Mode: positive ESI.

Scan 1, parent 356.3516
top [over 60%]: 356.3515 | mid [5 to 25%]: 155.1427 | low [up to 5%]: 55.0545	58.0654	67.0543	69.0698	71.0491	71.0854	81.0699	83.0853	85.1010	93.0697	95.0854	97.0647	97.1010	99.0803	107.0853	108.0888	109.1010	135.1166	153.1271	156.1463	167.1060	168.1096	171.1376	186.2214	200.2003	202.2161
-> Ion formula probably C22H46NO2+. Eluted at 311 s.
Peaks:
- m/z 55.0545 C4H7+
- m/z 58.0654 C3H8N+
- m/z 67.0543 C5H7+
- m/z 69.0698 C5H9+
- m/z 71.0491 C4H7O+
- m/z 71.0854 C5H11+
- m/z 81.0699 C6H9+
- m/z 83.0853 C6H11+
- m/z 85.1010 C6H13+
- m/z 93.0697 C7H9+
- m/z 95.0854 C7H11+
- m/z 97.0647 C6H9O+
- m/z 97.1010 C7H13+
- m/z 99.0803 C6H11O+
- m/z 107.0853 C8H11+
- m/z 109.1010 C8H13+
- m/z 135.1166 C10H15+
- m/z 153.1271 C10H17O+
- m/z 155.1427 C10H19O+
- m/z 171.1376 C10H19O2+
- m/z 186.2214 C12H28N+
- m/z 200.2003 C12H26NO+
- m/z 202.2161 C12H28NO+
- m/z 356.3515 C22H46NO2+ precursor

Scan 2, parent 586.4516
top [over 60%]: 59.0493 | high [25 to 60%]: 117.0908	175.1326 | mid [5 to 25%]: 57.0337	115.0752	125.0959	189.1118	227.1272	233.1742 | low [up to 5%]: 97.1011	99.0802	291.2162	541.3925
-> Ion C29H64NO10+, likely [M+NH4]+ of C29H60O10; structure open. Likely class: Organooxygen compounds. Eluted at 313 s.
Peaks:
- m/z 57.0337 C3H5O+
- m/z 59.0493 C3H7O+
- m/z 115.0752 C6H11O2+
- m/z 117.0908 C6H13O2+
- m/z 125.0959 C8H13O+
- m/z 175.1326 C9H19O3+
- m/z 189.1118 C9H17O4+
- m/z 227.1272 C12H19O4+
- m/z 233.1742 C12H25O4+
- m/z 541.3925 C27H57O10+ (loss of C2H7N)
Possible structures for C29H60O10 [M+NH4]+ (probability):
- 45% CCOC(C)COC(C)COC(C)COC(C)COC(C)COC(C)COC(C)COC(C)COC(C)CO
- 24% CCOCC(C)OCC(C)OCC(C)OCC(C)OCC(C)OCC(C)OCC(C)OCC(C)OCC(C)O
- 31% none of these

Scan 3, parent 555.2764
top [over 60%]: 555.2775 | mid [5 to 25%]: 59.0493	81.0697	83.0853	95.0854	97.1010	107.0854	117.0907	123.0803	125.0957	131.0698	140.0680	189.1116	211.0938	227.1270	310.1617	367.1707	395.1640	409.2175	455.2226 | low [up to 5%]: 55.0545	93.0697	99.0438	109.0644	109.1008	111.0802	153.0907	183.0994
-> Mass differences fit C6H10O4 to 409.2175. Small ions: 131.0698 C6H11O3+, 125.0957 C8H13O+, 123.0803 C8H11O+, 117.0907 C6H13O2+, 111.0802 C7H11O+, 109.1008 C8H13+, 109.0644 C7H9O+, 107.0854 C8H11+, 99.0438 C5H7O2+, 97.1010 C7H13+, 95.0854 C7H11+, 93.0697 C7H9+, 83.0853 C6H11+, 81.0697 C6H9+, 59.0493 C3H7O+, 55.0545 C4H7+. No formula scored well. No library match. Eluted at 309 s.

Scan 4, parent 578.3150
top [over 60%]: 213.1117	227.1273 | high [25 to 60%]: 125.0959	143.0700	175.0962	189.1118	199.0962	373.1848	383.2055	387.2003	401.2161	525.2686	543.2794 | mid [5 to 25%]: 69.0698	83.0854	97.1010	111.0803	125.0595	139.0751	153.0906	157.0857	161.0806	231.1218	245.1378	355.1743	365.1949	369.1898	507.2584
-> Ion formula probably C27H48NO12+. Eluted at 313 s.
Peaks:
- m/z 69.0698 C5H9+
- m/z 83.0854 C6H11+
- m/z 97.1010 C7H13+
- m/z 111.0803 C7H11O+
- m/z 125.0595 C7H9O2+
- m/z 125.0959 C8H13O+
- m/z 139.0751 C8H11O2+
- m/z 143.0700 C7H11O3+
- m/z 153.0906 C9H13O2+
- m/z 157.0857 C8H13O3+
- m/z 161.0806 C7H13O4+
- m/z 175.0962 C8H15O4+
- m/z 189.1118 C9H17O4+
- m/z 199.0962 C10H15O4+
- m/z 213.1117 C11H17O4+
- m/z 227.1273 C12H19O4+
- m/z 231.1218 C11H19O5+
- m/z 245.1378 C12H21O5+
- m/z 355.1743 C18H27O7+
- m/z 369.1898 C19H29O7+
- m/z 373.1848 C18H29O8+
- m/z 383.2055 C20H31O7+
- m/z 387.2003 C19H31O8+
- m/z 401.2161 C20H33O8+
- m/z 507.2584 C27H39O9+ (loss of H9NO3)
- m/z 525.2686 C27H41O10+ (loss of 2 H2O + NH3)
- m/z 543.2794 C27H43O11+ (loss of H2O + NH3)

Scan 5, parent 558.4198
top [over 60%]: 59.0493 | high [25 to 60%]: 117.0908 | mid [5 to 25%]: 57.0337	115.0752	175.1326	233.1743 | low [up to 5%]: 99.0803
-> [M+NH4]+ of C27H56O10, probably PPG (9), CC(O)COC(C)COC(C)COC(C)COC(C)COC(C)COC(C)COC(C)COC(C)CO. Likely class: Organooxygen compounds. Eluted at 312 s.
Peaks:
- m/z 57.0337 C3H5O+
- m/z 59.0493 C3H7O+
- m/z 115.0752 C6H11O2+
- m/z 117.0908 C6H13O2+
- m/z 175.1326 C9H19O3+
- m/z 233.1743 C12H25O4+
Possible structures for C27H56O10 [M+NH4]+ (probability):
- 88% PPG (9), CC(O)COC(C)COC(C)COC(C)COC(C)COC(C)COC(C)COC(C)COC(C)CO
- 12% none of these

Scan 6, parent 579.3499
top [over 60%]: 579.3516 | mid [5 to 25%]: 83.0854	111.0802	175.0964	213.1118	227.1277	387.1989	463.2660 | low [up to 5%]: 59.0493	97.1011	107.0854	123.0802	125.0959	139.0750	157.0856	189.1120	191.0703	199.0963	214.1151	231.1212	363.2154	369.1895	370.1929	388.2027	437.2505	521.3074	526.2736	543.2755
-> [M+K]+ of C27H56O10, probably PPG (9), CC(O)COC(C)COC(C)COC(C)COC(C)COC(C)COC(C)COC(C)COC(C)CO. This ion alone may not settle the call. Eluted at 311 s.
Peaks:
- m/z 59.0493 C3H7O+
- m/z 83.0854 C6H11+
- m/z 97.1011 C7H13+
- m/z 107.0854 C8H11+
- m/z 111.0802 C7H11O+
- m/z 123.0802 C8H11O+
- m/z 125.0959 C8H13O+
- m/z 139.0750 C8H11O2+
- m/z 157.0856 C8H13O3+
- m/z 175.0964 C8H15O4+
- m/z 189.1120 C9H17O4+
- m/z 191.0703 C11H11O3+
- m/z 199.0963 C10H15O4+
- m/z 213.1118 C11H17O4+
- m/z 227.1277 C12H19O4+
- m/z 463.2660 C21H44KO8+
- m/z 521.3074 C24H50KO9+ (loss of C3H6O)
- m/z 579.3516 C27H56KO10+ precursor

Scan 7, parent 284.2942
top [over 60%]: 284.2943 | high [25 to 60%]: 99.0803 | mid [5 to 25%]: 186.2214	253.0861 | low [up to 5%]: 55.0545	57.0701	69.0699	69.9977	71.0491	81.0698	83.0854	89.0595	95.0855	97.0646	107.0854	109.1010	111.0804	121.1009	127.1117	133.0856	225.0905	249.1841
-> Ion C18H38NO+, likely [M]+ of C18H38NO; structure open. Eluted at 309 s.
Peaks:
- m/z 69.0699 C5H9+
- m/z 81.0698 C6H9+
- m/z 95.0855 C7H11+
- m/z 99.0803 C6H11O+
- m/z 107.0854 C8H11+
- m/z 186.2214 C12H28N+ (loss of C6H10O)
- m/z 284.2943 C18H38NO+ precursor
Possible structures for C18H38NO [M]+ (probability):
- 21% CCCCCCCCCC[N+](C)(C)CCCCC(C)=O (in silico)
- 79% none of these

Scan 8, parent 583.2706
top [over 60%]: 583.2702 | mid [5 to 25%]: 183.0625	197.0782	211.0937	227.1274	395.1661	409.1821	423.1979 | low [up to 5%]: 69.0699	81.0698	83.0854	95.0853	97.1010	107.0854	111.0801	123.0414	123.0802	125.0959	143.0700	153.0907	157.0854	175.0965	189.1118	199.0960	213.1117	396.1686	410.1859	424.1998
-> Ion formula probably C27H44NaO12+. Eluted at 313 s.
Peaks:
- m/z 69.0699 C5H9+
- m/z 81.0698 C6H9+
- m/z 83.0854 C6H11+
- m/z 95.0853 C7H11+
- m/z 97.1010 C7H13+
- m/z 107.0854 C8H11+
- m/z 111.0801 C7H11O+
- m/z 123.0414 C5H8NaO2+
- m/z 123.0802 C8H11O+
- m/z 125.0959 C8H13O+
- m/z 143.0700 C7H11O3+
- m/z 153.0907 C9H13O2+
- m/z 157.0854 C8H13O3+
- m/z 175.0965 C8H15O4+
- m/z 183.0625 C7H12NaO4+
- m/z 189.1118 C9H17O4+
- m/z 197.0782 C8H14NaO4+
- m/z 199.0960 C10H15O4+
- m/z 211.0937 C9H16NaO4+
- m/z 213.1117 C11H17O4+
- m/z 227.1274 C12H19O4+
- m/z 395.1661 C18H28NaO8+
- m/z 409.1821 C19H30NaO8+
- m/z 423.1979 C20H32NaO8+
- m/z 583.2702 C27H44NaO12+ precursor

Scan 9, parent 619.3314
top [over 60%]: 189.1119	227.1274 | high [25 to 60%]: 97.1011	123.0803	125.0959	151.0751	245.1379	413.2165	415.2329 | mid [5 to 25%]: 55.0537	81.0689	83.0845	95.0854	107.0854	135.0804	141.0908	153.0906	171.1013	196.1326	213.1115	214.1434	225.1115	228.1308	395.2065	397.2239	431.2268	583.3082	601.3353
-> Ion formula probably C30H51O13+. Eluted at 314 s.
Peaks:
- m/z 55.0537 C4H7+
- m/z 81.0689 C6H9+
- m/z 83.0845 C6H11+
- m/z 95.0854 C7H11+
- m/z 97.1011 C7H13+
- m/z 107.0854 C8H11+
- m/z 123.0803 C8H11O+
- m/z 125.0959 C8H13O+
- m/z 135.0804 C9H11O+
- m/z 141.0908 C8H13O2+
- m/z 151.0751 C9H11O2+
- m/z 153.0906 C9H13O2+
- m/z 171.1013 C9H15O3+
- m/z 189.1119 C9H17O4+
- m/z 213.1115 C11H17O4+
- m/z 225.1115 C12H17O4+
- m/z 227.1274 C12H19O4+
- m/z 245.1379 C12H21O5+
- m/z 395.2065 C21H31O7+
- m/z 413.2165 C21H33O8+
- m/z 415.2329 C21H35O8+
- m/z 431.2268 C21H35O9+

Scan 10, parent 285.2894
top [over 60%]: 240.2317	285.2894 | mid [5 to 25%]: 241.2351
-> Likely N-[3-(Dimethylamino)propyl]dodecanamide, CCCCCCCCCCCC(=O)NCCCN(C)C or a close isomer (C17H36N2O, [M+H]+). Eluted at 313 s.
Peaks:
- m/z 240.2317 C15H30NO+ (loss of C2H7N)
- m/z 285.2894 C17H37N2O+ precursor
Possible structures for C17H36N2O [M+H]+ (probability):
- 90% N-[3-(Dimethylamino)propyl]dodecanamide, CCCCCCCCCCCC(=O)NCCCN(C)C
- 10% none of these

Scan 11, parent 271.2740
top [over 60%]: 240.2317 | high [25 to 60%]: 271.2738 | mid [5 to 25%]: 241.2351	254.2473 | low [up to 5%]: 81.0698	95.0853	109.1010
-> Tentatively N-[3-(methylamino)propyl]dodecanamide, CCCCCCCCCCCC(=O)NCCCNC or a related isomer (C16H34N2O, [M+H]+). Eluted at 310 s.
Peaks:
- m/z 95.0853 C7H11+
- m/z 240.2317 C15H30NO+ (loss of CH5N)
- m/z 254.2473 C16H32NO+ (loss of NH3)
- m/z 271.2738 C16H35N2O+ precursor
Possible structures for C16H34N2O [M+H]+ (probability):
- 64% N-[3-(methylamino)propyl]dodecanamide, CCCCCCCCCCCC(=O)NCCCNC
- 36% none of these

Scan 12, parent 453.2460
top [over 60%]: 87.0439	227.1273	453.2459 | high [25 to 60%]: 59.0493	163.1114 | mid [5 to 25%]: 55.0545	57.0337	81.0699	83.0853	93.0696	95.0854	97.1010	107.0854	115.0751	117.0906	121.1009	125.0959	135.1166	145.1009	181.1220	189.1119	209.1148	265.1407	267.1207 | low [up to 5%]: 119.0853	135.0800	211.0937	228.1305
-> The ion at 227.1273 would be the monomer if this is a proton-bound dimer. Small ions: 163.1114 C11H15O+, 145.1009 C11H13+, 135.1166 C10H15+, 135.0800 C9H11O+, 125.0959 C8H13O+, 121.1009 C9H13+, 119.0853 C9H11+, 117.0906 C6H13O2+, 115.0751 C6H11O2+, 107.0854 C8H11+, 97.1010 C7H13+, 95.0854 C7H11+, 93.0696 C7H9+, 87.0439 C4H7O2+, 83.0853 C6H11+, 81.0699 C6H9+, 59.0493 C3H7O+, 57.0337 C3H5O+, 55.0545 C4H7+. Ranked ion formulas (unconfirmed): C22H38NaO8+ (score 0.11, explains 100%). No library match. Eluted at 312 s.

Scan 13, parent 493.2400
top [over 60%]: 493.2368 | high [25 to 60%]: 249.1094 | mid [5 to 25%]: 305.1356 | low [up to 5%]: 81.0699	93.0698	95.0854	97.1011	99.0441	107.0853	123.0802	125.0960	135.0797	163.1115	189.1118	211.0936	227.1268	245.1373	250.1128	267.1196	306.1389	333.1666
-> Small ions: 125.0960 C8H13O+, 97.1011 C7H13+. Ranked ion formulas (unconfirmed): C24H38NaO9+ (score 0.24, explains 89%). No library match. Eluted at 312 s.

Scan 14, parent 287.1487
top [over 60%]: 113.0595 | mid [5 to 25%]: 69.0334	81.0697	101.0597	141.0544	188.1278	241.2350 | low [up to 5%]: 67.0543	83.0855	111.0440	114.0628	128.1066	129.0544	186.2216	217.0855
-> [M+H]+ of C14H22O6; best candidate, uncertain: C=C(C)C(=O)OCCOCCOCCOC(=O)C(=C)C. Eluted at 310 s.
Peaks:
- m/z 69.0334 C4H5O+
- m/z 81.0697 C6H9+
- m/z 101.0597 C5H9O2+
- m/z 113.0595 C6H9O2+
- m/z 141.0544 C7H9O3+
- m/z 217.0855 C13H13O3+ (loss of CH10O3)
Possible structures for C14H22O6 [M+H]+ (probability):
- 62% C=C(C)C(=O)OCCOCCOCCOC(=O)C(=C)C
- 38% none of these

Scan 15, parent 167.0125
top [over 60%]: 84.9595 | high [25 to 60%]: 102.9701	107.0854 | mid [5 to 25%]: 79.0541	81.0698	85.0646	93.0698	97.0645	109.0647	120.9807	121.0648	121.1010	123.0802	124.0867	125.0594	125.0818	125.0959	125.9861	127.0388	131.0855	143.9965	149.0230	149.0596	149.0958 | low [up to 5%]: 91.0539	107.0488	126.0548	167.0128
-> Probably not a sample metabolite as such: calcium adduct ion, CaC5H7N2O2+. Eluted at 310 s.

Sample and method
Source given for the study: built environment
Mass spectrometer: Q Exactive
Preparation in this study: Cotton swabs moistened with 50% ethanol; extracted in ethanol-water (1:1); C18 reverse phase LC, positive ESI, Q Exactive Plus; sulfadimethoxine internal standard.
Surface location: garbage_can
Extract: 50% ethanol
Setting: research building
Material: metal surface swab
Method: C18 positive ESI Q Exactive Plus
Dataset: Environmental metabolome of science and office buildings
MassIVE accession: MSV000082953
